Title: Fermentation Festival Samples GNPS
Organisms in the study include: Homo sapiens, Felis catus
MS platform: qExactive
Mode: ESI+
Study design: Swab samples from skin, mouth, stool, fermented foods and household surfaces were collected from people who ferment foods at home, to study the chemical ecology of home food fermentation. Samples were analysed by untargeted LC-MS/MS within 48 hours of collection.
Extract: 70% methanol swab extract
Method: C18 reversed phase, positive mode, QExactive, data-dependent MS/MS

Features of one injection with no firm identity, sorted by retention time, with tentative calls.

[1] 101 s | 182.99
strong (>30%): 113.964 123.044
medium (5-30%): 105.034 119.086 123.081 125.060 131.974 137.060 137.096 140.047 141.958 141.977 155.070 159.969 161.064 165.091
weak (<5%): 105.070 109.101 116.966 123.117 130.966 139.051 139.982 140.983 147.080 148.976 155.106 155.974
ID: Reads as inorganic or metal-containing ion. This scan alone may not settle the call. (p = 0.78)

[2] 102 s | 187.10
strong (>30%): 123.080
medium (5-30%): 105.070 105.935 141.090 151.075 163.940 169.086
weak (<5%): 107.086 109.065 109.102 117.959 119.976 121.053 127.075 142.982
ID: Formula: undetermined. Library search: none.

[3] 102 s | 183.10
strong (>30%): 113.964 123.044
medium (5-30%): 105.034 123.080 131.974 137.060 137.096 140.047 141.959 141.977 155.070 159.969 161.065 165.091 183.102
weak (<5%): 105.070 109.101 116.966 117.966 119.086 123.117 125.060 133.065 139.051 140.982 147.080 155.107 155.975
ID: Small ions: 123.080 C8H11O+, 123.044 C7H7O2+. Formula: undetermined. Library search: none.

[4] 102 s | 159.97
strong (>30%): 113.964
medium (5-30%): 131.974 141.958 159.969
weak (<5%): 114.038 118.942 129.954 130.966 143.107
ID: Reads as inorganic or metal-containing ion. (p = 0.80)

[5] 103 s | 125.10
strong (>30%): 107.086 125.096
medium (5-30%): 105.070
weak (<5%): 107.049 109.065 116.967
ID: Formula: undetermined. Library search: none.

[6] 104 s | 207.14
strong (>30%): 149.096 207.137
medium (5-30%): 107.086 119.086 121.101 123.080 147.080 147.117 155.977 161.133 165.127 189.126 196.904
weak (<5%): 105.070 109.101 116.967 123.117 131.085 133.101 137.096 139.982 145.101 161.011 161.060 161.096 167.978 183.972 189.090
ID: Small ions: 161.133 C12H17+, 147.117 C11H15+, 123.080 C8H11O+, 119.086 C9H11+, 107.086 C8H11+. Formula: undetermined. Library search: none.

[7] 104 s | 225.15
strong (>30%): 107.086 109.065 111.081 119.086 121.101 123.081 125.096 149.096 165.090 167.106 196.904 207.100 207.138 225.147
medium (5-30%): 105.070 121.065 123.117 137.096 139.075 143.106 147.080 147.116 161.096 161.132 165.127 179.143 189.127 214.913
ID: Small ions: 149.096 C10H13O+, 125.096 C8H13O+, 123.081 C8H11O+, 119.086 C9H11+, 107.086 C8H11+. Formula: undetermined. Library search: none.

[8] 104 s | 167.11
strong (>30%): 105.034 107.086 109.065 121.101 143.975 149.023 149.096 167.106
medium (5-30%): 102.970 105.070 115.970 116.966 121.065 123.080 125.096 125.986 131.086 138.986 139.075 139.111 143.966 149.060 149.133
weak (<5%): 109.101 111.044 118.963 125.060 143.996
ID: Formula: undetermined. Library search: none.

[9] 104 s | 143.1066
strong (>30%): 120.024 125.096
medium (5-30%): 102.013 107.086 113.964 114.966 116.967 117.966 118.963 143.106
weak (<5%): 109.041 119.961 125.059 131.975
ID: Small ions: 125.096 C8H13O+. Formula: undetermined. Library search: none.

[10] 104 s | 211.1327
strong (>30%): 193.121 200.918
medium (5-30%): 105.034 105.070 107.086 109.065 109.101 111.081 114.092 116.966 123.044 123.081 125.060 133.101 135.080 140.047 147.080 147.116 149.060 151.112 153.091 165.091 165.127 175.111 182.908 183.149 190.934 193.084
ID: Small ions: 147.116 C11H15+, 133.101 C10H13+, 125.060 C7H9O2+, 123.081 C8H11O+, 105.070 C8H9+. Formula: undetermined. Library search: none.

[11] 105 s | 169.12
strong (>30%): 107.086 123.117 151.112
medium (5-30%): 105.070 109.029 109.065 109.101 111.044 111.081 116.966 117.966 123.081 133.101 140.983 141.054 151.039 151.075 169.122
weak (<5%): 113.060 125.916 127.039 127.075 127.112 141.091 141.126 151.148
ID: Small ions: 123.081 C8H11O+, 111.081 C7H11O+, 109.065 C7H9O+. Formula: undetermined. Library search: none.

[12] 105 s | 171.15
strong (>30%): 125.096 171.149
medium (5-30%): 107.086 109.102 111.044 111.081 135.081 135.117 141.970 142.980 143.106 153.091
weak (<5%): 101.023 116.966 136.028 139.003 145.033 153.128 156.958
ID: Small ions: 125.096 C8H13O+, 111.081 C7H11O+, 109.102 C8H13+. Formula: undetermined. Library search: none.

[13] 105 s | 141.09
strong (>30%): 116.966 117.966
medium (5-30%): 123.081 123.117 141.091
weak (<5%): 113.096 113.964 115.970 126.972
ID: Small ions: 123.081 C8H11O+. Formula: undetermined. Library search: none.

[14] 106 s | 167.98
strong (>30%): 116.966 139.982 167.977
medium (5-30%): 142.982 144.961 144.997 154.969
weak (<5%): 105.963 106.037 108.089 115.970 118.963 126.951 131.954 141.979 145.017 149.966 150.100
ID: Reads as inorganic or metal-containing ion. (p = 0.80)

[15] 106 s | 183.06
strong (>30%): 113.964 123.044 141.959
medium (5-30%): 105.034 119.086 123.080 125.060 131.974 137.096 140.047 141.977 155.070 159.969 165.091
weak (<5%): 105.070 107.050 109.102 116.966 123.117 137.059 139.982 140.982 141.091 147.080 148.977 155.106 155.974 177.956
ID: Small ions: 123.080 C8H11O+. Formula: undetermined. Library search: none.

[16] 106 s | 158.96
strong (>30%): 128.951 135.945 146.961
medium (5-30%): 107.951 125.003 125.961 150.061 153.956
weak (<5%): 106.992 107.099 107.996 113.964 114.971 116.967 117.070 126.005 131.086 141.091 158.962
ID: Reads as inorganic or metal-containing ion. (p = 0.80)

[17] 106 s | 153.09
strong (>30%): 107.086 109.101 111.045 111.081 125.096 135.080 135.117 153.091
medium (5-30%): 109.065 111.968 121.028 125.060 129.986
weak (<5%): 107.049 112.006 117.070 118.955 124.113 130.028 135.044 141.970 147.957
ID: Small ions: 135.080 C9H11O+, 111.081 C7H11O+, 111.045 C6H7O2+, 109.101 C8H13+, 107.086 C8H11+. Formula: undetermined. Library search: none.

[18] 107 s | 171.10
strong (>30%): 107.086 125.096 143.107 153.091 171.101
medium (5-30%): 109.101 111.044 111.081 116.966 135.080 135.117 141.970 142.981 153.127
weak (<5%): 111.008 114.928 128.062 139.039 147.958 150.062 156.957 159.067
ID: Small ions: 143.107 C8H15O2+, 125.096 C8H13O+, 111.081 C7H11O+, 111.044 C6H7O2+, 107.086 C8H11+. Formula: undetermined. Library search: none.

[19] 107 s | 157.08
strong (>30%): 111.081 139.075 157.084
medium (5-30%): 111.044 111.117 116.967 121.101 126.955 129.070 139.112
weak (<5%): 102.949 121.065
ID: Formula: undetermined. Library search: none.
